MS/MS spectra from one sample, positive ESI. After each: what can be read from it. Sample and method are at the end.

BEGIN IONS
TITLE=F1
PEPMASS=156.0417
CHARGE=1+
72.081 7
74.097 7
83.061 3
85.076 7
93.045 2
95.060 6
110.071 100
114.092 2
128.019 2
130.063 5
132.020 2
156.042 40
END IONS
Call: By mass alone: 72.081 C4H10N+. No formula scored well. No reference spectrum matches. RT = 0.2 min

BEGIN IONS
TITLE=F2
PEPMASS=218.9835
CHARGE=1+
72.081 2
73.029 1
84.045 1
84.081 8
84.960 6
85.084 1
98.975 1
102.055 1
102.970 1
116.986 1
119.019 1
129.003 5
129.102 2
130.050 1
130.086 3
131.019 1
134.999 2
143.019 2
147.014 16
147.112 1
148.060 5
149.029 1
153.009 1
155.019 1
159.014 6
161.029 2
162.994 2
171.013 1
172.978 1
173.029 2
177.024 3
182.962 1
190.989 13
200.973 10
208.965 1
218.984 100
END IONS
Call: Ion formula probably C7H4N2NaO3S+. The call may need more than this one scan. RT = 0.3 min

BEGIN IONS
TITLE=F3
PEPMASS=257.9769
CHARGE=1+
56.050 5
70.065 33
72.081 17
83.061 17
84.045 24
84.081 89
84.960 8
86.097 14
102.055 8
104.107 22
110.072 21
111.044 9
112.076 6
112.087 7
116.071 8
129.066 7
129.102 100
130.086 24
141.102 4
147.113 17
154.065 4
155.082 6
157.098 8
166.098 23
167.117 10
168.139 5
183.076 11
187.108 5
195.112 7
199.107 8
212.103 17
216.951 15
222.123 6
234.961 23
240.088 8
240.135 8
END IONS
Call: No formula scored well. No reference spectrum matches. RT = 0.3 min

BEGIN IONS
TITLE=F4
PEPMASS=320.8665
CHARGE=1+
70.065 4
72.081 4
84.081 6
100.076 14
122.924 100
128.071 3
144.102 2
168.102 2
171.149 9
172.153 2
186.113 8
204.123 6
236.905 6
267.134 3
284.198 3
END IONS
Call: By mass alone: 100.076 C5H10NO+, 84.081 C5H10N+. No formula scored well. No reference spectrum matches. RT = 0.3 min

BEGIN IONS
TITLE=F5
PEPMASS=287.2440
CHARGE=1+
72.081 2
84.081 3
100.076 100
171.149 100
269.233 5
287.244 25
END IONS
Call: Likely N1,N12-Diacetylspermine, CC(=O)NCCCNCCCCNCCCNC(C)=O (C14H30N4O2, [M+H]+). RT = 0.3 min.
Possible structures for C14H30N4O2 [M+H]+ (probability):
- 73% N1,N12-Diacetylspermine, CC(=O)NCCCNCCCCNCCCNC(C)=O
- 27% something else
Peaks:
- 287.244 C14H31N4O2+ (precursor)
- 269.233 C14H29N4O+ (H2O lost)
- 171.149 C9H19N2O+ (*CCCCNCCCNC(C)=O)
- 100.076 C5H10NO+ (*CCCNC(C)=O)

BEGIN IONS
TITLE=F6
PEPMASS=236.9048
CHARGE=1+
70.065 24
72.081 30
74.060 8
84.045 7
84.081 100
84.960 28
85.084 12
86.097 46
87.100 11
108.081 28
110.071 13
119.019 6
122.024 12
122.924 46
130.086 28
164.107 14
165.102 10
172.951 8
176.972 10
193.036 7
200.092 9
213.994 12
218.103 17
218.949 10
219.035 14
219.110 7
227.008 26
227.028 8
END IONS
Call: No formula scored well. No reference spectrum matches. RT = 0.3 min

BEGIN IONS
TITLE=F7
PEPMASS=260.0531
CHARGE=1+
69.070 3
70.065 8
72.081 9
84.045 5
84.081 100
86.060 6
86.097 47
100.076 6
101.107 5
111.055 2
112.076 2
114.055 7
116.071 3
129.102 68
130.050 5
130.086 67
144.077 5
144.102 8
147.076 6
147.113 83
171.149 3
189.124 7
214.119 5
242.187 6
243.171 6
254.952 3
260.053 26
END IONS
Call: Ion formula probably C6H15NO8P+. The call may need more than this one scan. RT = 0.3 min.
Possible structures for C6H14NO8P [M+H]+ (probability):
- 39% glycero-3-phosphoserine, NC(COP(=O)(O)OCC(O)CO)C(=O)O
- 61% something else
Peaks:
- 260.053 C6H15NO8P+ (precursor)
- 130.086 C6H12NO2+ (H3O6P lost)
- 130.050 C5H8NO3+ (CH7O5P lost)
- 114.055 C5H8NO2+ (CH7O6P lost)
- 100.076 C5H10NO+ (CH5O7P lost)
- 86.097 C5H12N+ (CH3O8P lost)
- 86.060 C4H8NO+ (C2H7O7P lost)
- 84.081 C5H10N+ (CH5O8P lost)
- 84.045 C4H6NO+ (C2H9O7P lost)
- 72.081 C4H10N+ (C2H5O8P lost)
- 70.065 C4H8N+ (C2H7O8P lost)

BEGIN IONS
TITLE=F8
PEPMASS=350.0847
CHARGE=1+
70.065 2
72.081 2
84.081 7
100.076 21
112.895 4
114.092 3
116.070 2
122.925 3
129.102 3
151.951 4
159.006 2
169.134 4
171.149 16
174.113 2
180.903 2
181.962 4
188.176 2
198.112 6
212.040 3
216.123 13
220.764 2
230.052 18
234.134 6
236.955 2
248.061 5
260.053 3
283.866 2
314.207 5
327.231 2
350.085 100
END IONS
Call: Likely formula C11H21NO9 ([M+K]+, ion C11H21KNO9+). This ion alone may not settle the call. RT = 0.3 min.
Peaks:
- 350.085 C11H21KNO9+ (precursor)
- 260.053 C8H15KNO6+ (C3H6O3 lost)
- 230.052 C5H12NO9+ (C6H9K lost)
- 216.123 C10H18NO4+ (CH3KO5 lost)
- 212.040 C5H10NO8+ (C6H11KO lost)
- 198.112 C10H16NO3+ (CH5KO6 lost)
- 181.962 C5H3KO5+•
- 174.113 C8H16NO3+ (C3H5KO6 lost)
- 159.006 C4H8KO4+ (C7H13NO5 lost)
- 151.951 C4HKO4+•
- 116.070 C5H10NO2+
- 114.092 C6H12NO+
- 100.076 C5H10NO+
- 84.081 C5H10N+
- 72.081 C4H10N+
- 70.065 C4H8N+

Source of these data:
Species: Homo sapiens
MS platform: Q Exactive
Clinical group: rheumatoid arthritis
Treatment: Rox diet
Time: 14 days after diet start
Material: feces
Dataset: Pilot Data - Human Rheumatoid arthritis
